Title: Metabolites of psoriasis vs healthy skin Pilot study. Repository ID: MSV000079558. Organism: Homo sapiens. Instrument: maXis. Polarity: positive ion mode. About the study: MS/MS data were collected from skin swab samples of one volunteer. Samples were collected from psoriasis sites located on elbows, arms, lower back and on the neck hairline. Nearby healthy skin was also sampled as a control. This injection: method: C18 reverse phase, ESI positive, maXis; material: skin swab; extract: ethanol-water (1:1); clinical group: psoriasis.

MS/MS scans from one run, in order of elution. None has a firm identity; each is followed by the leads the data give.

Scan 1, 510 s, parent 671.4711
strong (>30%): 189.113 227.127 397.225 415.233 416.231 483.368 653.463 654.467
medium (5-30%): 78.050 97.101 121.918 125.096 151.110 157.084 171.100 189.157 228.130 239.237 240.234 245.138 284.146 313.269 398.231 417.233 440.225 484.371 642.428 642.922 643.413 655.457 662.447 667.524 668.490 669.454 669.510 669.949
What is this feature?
Fragments: 483.368 C28H51O6+, 415.233 C21H35O8+. Ion formula probably C37H67O10+.

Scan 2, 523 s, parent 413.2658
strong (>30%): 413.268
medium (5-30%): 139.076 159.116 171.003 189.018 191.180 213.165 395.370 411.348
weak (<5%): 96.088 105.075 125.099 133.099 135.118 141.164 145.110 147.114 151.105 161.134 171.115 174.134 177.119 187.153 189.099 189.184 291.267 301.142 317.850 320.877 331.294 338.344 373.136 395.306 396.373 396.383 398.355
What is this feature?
Ion formula probably C24H38NaO4+. This scan alone may not settle the call.

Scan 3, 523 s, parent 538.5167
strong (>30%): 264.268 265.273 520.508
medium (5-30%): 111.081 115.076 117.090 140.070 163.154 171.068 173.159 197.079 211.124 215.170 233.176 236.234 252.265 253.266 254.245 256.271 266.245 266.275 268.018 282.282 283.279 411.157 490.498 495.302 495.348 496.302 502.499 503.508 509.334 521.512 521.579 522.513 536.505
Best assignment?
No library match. No formula scored well. Fragments with one fitting formula: 140.070 C7H10NO2+, 115.076 C6H11O2+, 111.081 C7H11O+.

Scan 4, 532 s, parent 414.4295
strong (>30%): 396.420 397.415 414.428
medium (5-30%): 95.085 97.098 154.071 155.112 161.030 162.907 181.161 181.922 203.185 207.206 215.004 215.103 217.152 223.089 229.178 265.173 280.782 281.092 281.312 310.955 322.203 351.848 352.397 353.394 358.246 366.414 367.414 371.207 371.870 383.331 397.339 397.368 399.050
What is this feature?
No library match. No formula scored well. Mass differences fit H2O to 396.420. Fragments with one fitting formula: 95.085 C7H11+.

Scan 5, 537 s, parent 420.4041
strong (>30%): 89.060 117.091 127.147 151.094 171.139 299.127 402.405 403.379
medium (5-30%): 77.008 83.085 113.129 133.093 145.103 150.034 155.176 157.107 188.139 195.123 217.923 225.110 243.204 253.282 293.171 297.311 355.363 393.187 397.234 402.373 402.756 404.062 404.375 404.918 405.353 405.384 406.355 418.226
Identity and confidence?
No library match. No formula scored well. Fragments with one fitting formula: 117.091 C6H13O2+, 89.060 C4H9O2+, 83.085 C6H11+. Often a marker: 89.060 (polyethylene glycol unit); isomers are possible.

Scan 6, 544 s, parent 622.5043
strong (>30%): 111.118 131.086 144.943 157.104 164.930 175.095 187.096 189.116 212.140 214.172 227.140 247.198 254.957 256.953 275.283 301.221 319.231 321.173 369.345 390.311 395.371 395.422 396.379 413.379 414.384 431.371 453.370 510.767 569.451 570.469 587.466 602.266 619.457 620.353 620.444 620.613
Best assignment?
Peaks explained: 587.466 C37H63O5+, 431.371 C25H51O5+, 413.379 C29H49O+, 187.096 C9H15O4+. Ion formula probably C37H68NO6+.

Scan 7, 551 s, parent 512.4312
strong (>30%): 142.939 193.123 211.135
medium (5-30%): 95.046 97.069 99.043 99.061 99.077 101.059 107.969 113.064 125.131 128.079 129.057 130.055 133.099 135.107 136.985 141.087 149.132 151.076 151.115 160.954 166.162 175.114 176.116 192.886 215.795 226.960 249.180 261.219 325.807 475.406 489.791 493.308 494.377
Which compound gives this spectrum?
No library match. No formula scored well. Fragments with one fitting formula: 151.076 C9H11O2+, 149.132 C11H17+, 101.059 C5H9O2+.

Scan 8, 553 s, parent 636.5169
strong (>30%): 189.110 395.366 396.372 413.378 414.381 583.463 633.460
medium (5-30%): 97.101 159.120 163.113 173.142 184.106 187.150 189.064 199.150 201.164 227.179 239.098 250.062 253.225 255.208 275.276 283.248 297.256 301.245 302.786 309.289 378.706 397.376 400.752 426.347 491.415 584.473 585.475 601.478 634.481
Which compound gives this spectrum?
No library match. No formula scored well. Mass differences fit H2O + NH3 to 601.478. Fragments with one fitting formula: 97.101 C7H13+.

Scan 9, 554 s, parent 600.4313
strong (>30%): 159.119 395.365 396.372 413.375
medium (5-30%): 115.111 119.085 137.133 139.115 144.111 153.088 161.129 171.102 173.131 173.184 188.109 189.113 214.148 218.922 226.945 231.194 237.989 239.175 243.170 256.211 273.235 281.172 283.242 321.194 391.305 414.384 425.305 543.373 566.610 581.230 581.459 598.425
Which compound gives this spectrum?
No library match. No formula scored well. Fragments with one fitting formula: 161.129 C7H17N2O2+, 119.085 C9H11+.

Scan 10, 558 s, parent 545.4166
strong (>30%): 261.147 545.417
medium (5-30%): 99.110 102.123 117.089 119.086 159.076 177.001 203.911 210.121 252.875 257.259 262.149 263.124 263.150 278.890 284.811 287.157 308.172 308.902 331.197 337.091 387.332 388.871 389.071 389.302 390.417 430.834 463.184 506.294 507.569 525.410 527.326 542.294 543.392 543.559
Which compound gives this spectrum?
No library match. No formula scored well. Fragments with one fitting formula: 159.076 C6H11N2O3+, 119.086 C9H11+.

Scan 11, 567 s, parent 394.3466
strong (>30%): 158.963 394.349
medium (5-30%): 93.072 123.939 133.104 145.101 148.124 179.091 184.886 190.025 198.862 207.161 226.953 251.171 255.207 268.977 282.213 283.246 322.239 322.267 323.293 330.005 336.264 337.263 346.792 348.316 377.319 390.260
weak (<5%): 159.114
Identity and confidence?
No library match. No formula scored well. Mass differences fit NH3 to 377.319. Fragments with one fitting formula: 145.101 C11H13+.

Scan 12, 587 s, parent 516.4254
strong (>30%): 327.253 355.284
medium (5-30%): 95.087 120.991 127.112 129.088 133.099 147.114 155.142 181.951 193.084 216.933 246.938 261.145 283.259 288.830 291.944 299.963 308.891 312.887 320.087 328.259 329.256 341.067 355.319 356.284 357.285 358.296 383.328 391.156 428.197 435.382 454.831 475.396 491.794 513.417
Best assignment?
Fragment formulas: 355.319 C22H43O3+, 355.284 C21H39O4+, 327.253 C19H35O4+, 127.112 C8H15O+. Ion formula probably C29H58NO6+.

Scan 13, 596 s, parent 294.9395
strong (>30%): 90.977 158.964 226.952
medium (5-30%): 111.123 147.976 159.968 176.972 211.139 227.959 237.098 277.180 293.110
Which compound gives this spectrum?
Reads as salt cluster ion (C4O4F6Na3+).

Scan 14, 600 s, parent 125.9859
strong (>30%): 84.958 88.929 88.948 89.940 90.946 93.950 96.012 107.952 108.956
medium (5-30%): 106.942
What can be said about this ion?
Likely inorganic or metal-containing ion.
